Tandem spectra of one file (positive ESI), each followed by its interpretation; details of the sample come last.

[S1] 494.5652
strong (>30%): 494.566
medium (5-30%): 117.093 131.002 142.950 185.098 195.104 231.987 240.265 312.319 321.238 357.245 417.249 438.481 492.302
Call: Tentative composition C34H72N+. This scan alone may not settle the call. RT = 493 s

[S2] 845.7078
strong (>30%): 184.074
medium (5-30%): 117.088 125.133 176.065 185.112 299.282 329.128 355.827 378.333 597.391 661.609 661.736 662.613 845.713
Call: A weak lead: PC O-40:2, C48H94NO7P, [M+NH4]+. RT = 501 s.
Peak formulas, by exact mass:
- 845.713 = C48H98N2O7P+ (precursor)
- 661.736 = C45H93N2+ (loss of C3H5O7P)
- 184.074 = C5H15NO4P+
- 125.133 = C9H17+

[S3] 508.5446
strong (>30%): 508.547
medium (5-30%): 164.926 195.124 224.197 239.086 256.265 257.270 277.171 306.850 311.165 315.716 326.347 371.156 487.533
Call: Tentative composition C34H70NO+. This scan alone may not settle the call. RT = 516 s

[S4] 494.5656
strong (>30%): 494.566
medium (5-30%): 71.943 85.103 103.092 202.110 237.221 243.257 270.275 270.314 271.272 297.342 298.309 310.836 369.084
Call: Tentative composition C34H72N+. RT = 523 s

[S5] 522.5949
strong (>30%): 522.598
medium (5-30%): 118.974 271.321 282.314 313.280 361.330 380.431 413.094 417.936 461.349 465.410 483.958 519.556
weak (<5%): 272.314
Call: Tentative composition C36H76N+. This scan alone may not settle the call. RT = 545 s

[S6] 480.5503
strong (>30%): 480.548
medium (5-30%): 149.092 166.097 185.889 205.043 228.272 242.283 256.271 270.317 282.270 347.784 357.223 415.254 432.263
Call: Tentative composition C33H70N+. This scan alone may not settle the call. RT = 578 s

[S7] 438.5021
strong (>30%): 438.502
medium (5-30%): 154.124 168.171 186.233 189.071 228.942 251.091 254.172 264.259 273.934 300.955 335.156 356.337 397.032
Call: Tentative composition C30H64N+. This scan alone may not settle the call. RT = 601 s

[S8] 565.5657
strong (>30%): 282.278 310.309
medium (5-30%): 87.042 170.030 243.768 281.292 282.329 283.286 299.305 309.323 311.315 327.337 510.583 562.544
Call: C36H73N2O2+; most likely C36H72N2O2 as [M+H]+. No structure assigned. This scan alone may not settle the call. RT = 613 s.
Peak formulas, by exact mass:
- 327.337 = C20H43N2O+
- 310.309 = C20H40NO+
- 299.305 = C18H39N2O+
- 282.278 = C18H36NO+
Chance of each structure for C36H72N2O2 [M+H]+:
- N-[2-(hexadecanoylamino)ethyl]octadecanamide, CCCCCCCCCCCCCCCCCC(=O)NCCNC(=O)CCCCCCCCCCCCCCC, p=0.21
- N-[4-(hexadecanoylamino)butyl]hexadecanamide, CCCCCCCCCCCCCCCC(=O)NCCCCNC(=O)CCCCCCCCCCCCCCC, p=0.07
- none of these, p=0.72

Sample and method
Instrument: maXis
Study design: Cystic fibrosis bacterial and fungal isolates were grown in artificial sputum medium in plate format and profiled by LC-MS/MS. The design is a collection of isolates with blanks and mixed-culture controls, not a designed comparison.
Run details: run type: blank
Data set: CF Strains ASM Media
